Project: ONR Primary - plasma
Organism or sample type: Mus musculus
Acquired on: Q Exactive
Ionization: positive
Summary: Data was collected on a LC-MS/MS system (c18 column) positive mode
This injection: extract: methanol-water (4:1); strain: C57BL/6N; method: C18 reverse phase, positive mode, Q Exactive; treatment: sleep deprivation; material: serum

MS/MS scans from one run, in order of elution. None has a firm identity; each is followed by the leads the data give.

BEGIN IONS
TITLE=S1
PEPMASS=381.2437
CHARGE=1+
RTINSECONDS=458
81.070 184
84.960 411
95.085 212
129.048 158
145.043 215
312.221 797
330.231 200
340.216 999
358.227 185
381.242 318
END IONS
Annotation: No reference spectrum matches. No confident formula. By mass alone: 95.085 C7H11+, 81.070 C6H9+.

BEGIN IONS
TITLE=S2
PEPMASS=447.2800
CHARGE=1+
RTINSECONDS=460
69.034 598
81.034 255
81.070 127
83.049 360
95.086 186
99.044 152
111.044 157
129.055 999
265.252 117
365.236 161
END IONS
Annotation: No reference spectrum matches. No confident formula. By mass alone: 129.055 C6H9O3+, 111.044 C6H7O2+, 99.044 C5H7O2+, 95.086 C7H11+, 83.049 C5H7O+, 81.070 C6H9+, 81.034 C5H5O+, 69.034 C4H5O+.

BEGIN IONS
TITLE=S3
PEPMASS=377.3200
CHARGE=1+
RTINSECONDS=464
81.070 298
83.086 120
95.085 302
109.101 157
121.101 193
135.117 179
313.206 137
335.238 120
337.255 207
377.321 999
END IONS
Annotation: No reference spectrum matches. No confident formula. By mass alone: 135.117 C10H15+, 121.101 C9H13+, 109.101 C8H13+, 95.085 C7H11+, 83.086 C6H11+, 81.070 C6H9+.
